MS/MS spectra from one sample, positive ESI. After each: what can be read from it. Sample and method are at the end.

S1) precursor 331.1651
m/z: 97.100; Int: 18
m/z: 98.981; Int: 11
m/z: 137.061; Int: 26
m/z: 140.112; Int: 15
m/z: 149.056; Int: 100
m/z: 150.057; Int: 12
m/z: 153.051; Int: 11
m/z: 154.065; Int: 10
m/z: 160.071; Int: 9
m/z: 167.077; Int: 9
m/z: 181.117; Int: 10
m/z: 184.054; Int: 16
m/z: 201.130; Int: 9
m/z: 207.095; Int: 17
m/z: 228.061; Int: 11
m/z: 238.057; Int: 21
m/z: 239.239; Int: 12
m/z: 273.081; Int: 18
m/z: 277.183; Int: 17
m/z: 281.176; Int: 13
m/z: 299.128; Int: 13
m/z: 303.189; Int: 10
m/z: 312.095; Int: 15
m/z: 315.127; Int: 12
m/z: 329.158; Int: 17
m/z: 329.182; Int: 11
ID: Best ion formula, uncertain: C18H23N2O4+. Much of the strong signal is not assigned to this ion. Retention time: 3.6 min.

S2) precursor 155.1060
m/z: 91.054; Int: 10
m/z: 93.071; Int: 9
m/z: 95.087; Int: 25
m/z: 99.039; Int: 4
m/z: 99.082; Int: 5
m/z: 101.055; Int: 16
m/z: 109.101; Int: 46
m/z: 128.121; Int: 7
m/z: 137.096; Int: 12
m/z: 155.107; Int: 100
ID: Likely formula C9H14O2 ([M+H]+, ion C9H15O2+). A better scan would help confirm this. Retention time: 3.6 min.
Peak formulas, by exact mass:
- 155.107 C9H15O2+ precursor
- 137.096 C9H13O+
- 109.101 C8H13+
- 91.054 C7H7+

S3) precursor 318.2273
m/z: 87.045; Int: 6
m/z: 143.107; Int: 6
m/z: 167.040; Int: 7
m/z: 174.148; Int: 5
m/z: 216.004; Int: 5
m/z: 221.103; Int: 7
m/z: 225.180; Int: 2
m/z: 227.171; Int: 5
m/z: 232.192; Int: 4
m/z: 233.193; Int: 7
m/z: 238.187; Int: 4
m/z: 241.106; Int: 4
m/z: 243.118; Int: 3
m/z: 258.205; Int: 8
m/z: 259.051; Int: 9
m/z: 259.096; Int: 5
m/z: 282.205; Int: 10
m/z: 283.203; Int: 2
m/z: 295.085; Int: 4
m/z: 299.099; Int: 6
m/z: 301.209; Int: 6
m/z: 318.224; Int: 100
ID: Best ion formula, uncertain: C16H32NO5+. A better scan would help confirm this. Retention time: 3.6 min.

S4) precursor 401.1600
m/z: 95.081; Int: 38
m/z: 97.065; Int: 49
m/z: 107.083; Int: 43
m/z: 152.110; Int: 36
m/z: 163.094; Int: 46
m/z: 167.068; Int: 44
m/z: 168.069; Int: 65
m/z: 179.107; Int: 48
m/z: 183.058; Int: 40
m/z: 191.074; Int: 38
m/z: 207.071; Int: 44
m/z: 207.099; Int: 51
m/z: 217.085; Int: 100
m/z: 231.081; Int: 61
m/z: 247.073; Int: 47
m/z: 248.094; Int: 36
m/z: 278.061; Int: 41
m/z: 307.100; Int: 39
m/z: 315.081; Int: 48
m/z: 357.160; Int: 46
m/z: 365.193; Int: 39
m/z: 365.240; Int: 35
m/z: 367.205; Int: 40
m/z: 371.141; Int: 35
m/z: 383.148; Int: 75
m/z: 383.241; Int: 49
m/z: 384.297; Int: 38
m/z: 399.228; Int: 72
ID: Ion formula C22H25O7+; adduct and structure open. A better scan would help confirm this. Much of the strong signal is not assigned to this ion. Retention time: 3.6 min.

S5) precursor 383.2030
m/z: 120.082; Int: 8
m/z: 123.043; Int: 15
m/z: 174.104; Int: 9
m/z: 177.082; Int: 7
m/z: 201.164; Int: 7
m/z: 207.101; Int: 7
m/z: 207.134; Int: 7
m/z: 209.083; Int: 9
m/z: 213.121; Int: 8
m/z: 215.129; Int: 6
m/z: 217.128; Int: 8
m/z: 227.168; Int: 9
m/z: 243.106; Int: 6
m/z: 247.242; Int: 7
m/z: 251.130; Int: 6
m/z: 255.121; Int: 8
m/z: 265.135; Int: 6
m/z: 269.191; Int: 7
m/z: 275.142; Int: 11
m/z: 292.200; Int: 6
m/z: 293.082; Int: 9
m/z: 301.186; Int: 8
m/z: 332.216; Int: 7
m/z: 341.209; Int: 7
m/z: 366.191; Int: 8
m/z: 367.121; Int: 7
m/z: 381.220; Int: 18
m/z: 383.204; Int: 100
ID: Not annotated. Retention time: 3.6 min.

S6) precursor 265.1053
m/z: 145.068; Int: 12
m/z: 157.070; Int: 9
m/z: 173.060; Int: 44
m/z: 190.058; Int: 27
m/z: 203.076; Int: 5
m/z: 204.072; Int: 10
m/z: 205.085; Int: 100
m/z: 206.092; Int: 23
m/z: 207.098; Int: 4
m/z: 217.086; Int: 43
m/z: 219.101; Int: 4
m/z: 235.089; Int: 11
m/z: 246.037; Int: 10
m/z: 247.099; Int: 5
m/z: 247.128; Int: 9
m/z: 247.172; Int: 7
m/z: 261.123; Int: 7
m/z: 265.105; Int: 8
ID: Ion formula C14H17O5+; adduct and structure open. A better scan would help confirm this. Retention time: 3.6 min.
Peak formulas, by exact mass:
- 265.105 C14H17O5+ precursor
- 217.086 C13H13O3+
- 205.085 C12H13O3+
- 173.060 C11H9O2+
Structure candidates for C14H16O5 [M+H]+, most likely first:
- COC(=O)C1=C(O)CCc2c1ccc(OC)c2OC, p=0.14
- methyl 4-(3,4-dimethoxyphenyl)-5-oxopent-3-enoate, COC(=O)CC=C(C=O)c1ccc(OC)c(OC)c1, p=0.04
- 2-(3,4-dimethoxyphenyl)-4-methoxy-2,3-dihydropyran-6-one, COC1=CC(=O)OC(c2ccc(OC)c(OC)c2)C1, p=0.03
- not listed, p=0.79

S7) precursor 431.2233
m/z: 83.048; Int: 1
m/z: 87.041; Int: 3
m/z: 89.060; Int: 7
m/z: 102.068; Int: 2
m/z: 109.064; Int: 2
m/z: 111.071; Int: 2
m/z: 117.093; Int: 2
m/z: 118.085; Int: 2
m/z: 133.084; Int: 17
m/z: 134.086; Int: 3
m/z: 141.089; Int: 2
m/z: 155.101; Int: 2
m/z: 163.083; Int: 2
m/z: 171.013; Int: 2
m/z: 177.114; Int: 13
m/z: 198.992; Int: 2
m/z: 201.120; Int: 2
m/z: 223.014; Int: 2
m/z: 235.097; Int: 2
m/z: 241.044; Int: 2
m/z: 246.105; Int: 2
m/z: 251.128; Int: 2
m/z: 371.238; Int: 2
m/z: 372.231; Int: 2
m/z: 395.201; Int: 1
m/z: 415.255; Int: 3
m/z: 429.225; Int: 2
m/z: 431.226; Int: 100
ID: Ion formula C19H36NaO9+; adduct and structure open. This ion alone may not settle the call. Retention time: 3.7 min.

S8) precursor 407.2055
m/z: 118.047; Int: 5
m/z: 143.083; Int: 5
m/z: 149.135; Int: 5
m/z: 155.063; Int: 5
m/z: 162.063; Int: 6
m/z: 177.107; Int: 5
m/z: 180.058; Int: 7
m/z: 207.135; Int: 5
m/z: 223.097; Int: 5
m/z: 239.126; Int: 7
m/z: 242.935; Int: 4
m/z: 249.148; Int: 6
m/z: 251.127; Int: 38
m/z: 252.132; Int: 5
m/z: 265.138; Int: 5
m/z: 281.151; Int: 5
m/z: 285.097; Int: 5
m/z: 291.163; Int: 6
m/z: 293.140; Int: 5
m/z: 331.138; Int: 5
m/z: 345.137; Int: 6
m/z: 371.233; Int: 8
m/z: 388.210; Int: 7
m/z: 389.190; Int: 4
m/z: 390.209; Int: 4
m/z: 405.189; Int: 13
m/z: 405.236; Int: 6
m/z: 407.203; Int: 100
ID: Best ion formula, uncertain: C22H31O7+. A better scan would help confirm this. Retention time: 3.7 min.

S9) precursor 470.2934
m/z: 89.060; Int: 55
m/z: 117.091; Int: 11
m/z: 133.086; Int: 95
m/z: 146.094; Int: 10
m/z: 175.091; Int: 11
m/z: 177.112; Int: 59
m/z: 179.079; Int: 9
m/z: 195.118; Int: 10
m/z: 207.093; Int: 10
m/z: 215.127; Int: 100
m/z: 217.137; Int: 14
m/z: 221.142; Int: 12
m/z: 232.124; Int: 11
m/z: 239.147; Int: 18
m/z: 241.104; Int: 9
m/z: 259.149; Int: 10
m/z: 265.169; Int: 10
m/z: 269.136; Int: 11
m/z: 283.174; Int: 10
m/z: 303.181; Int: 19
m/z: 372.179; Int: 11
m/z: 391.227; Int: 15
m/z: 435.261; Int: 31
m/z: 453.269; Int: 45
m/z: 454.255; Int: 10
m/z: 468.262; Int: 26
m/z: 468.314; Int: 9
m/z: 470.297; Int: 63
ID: Mass differences fit NH3 to 453.269. Low-mass fragments fit 89.060 C4H9O2+. Retention time: 3.7 min.

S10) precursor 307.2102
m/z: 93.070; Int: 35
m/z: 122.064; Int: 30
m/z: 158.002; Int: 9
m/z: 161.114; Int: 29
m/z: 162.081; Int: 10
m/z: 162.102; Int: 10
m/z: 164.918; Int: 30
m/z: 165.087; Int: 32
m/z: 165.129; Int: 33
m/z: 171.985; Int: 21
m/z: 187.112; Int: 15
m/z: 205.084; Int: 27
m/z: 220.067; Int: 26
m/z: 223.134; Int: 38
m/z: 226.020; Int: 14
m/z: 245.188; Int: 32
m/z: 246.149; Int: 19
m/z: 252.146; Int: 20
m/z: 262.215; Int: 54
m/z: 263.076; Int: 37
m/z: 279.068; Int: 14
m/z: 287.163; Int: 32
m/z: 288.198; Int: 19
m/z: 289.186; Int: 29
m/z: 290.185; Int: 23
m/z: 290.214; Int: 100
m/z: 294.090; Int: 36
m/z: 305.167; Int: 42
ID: Mass differences fit NH3 to 290.185. Low-mass fragments fit 93.070 C7H9+. Retention time: 3.7 min.

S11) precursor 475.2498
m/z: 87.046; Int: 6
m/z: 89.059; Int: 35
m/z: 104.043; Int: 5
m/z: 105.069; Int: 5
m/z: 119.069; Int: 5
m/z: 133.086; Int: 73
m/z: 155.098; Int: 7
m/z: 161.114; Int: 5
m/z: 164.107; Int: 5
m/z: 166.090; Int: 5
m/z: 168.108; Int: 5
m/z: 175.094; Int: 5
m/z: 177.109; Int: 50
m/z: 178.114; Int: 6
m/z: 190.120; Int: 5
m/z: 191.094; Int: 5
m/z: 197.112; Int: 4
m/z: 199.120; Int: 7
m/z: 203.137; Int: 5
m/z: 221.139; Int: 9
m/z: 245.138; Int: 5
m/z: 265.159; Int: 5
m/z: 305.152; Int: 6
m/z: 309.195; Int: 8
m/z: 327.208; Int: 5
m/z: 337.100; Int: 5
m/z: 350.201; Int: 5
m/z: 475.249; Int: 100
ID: Likely formula C21H40O10 ([M+Na]+, ion C21H40NaO10+). This ion alone may not settle the call. Retention time: 3.7 min.
Peak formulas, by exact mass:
- 475.249 C21H40NaO10+ precursor
- 245.138 C12H21O5+
- 221.139 C10H21O5+
- 133.086 C6H13O3+
- 105.069 C8H9+
- 89.059 C4H9O2+

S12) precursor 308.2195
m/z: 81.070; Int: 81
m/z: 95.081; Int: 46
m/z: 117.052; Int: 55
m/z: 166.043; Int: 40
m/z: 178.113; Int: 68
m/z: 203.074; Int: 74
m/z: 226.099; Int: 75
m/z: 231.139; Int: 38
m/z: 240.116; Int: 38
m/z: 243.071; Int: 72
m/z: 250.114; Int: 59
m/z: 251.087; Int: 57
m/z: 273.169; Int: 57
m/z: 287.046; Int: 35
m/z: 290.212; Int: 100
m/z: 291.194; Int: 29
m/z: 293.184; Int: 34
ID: Ion formula C18H30NO3+; adduct and structure open. A better scan would help confirm this. Retention time: 3.8 min.

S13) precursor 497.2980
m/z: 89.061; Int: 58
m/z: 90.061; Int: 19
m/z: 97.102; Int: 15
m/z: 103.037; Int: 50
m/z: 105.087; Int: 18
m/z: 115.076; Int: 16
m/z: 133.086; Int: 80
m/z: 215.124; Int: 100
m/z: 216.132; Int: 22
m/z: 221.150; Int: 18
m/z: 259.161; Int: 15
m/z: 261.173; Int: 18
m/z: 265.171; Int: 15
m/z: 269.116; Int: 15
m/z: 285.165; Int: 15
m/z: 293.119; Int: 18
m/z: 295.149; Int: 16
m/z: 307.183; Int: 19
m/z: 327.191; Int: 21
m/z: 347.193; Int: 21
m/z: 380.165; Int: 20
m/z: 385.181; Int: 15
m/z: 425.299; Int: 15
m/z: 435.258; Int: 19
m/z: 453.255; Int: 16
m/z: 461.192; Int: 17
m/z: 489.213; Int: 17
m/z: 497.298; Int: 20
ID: Best ion formula, uncertain: C23H45O11+. A better scan would help confirm this. Much of the strong signal is not assigned to this ion. Retention time: 3.8 min.

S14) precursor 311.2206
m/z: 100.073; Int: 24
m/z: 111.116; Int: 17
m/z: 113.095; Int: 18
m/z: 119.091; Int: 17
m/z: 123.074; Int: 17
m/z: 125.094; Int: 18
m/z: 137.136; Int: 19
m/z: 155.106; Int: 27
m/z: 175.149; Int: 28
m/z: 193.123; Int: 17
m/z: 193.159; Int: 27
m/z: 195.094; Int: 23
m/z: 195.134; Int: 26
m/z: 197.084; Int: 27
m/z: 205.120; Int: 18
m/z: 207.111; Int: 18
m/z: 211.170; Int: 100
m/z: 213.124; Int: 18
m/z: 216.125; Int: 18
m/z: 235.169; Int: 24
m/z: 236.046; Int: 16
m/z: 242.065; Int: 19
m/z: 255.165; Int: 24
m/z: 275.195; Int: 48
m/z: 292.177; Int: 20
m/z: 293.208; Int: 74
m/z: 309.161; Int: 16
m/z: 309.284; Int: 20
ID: Likely formula C18H30O4 ([M+H]+, ion C18H31O4+). Retention time: 3.8 min.

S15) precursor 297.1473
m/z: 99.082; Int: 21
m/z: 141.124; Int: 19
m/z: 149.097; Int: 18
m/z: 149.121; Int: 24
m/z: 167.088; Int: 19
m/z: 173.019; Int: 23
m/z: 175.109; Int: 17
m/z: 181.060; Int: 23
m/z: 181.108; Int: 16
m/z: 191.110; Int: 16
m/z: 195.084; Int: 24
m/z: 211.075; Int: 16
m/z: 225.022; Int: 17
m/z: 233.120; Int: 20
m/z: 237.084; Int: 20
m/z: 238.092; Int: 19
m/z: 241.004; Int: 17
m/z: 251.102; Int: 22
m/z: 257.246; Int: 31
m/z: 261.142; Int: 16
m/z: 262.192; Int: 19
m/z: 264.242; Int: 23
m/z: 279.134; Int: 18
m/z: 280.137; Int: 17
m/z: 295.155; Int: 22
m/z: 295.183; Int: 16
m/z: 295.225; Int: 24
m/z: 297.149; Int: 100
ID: Best ion formula, uncertain: C19H21O3+. A better scan would help confirm this. Much of the strong signal is not assigned to this ion. Retention time: 3.8 min.

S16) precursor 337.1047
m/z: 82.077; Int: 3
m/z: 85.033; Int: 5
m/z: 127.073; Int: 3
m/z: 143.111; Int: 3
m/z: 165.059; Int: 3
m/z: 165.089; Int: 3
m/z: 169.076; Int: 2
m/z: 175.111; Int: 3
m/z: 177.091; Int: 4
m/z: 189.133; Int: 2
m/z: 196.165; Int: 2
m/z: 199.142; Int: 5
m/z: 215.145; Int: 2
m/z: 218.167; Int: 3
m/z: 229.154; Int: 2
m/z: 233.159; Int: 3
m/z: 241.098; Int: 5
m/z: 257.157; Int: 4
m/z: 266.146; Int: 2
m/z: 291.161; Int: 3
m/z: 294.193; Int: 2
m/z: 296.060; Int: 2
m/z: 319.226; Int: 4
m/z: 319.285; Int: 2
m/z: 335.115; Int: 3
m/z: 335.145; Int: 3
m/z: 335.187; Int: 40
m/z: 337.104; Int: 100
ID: Best ion formula, uncertain: C18H18NaO5+. This ion alone may not settle the call. Retention time: 3.9 min.

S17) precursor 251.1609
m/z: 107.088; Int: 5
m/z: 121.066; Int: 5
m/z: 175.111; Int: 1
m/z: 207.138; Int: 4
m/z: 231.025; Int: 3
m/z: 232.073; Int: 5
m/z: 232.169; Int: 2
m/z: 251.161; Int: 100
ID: Best ion formula, uncertain: C13H24NaO3+. A better scan would help confirm this. Retention time: 3.9 min.

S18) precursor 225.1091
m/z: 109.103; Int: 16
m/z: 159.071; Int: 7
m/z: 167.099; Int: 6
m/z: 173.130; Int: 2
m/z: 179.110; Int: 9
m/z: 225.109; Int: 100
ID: Best ion formula, uncertain: C10H18NaO4+. Retention time: 3.9 min.

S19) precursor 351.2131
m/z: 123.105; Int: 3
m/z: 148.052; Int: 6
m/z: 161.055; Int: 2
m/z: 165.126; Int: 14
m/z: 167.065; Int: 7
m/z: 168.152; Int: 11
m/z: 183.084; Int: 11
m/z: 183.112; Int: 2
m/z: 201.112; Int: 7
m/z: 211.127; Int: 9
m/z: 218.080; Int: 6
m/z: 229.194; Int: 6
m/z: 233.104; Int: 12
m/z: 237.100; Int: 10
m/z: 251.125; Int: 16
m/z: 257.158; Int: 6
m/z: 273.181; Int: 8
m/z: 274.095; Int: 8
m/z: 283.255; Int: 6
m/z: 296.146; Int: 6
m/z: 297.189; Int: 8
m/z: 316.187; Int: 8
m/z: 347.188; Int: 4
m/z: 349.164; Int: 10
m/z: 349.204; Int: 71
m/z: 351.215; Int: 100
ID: Best ion formula, uncertain: C20H31O5+. A better scan would help confirm this. Retention time: 3.9 min.

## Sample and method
Organism: Homo sapiens
Mass spectrometer: maXis
Preparation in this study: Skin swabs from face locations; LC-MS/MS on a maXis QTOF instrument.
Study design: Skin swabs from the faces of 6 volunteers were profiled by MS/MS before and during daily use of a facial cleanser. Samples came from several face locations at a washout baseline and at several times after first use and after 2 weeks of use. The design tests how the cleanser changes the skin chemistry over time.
Material: facial skin swab
Time: end of washout, week 4
Treatment: no cleanser (washout, water only)
Dataset: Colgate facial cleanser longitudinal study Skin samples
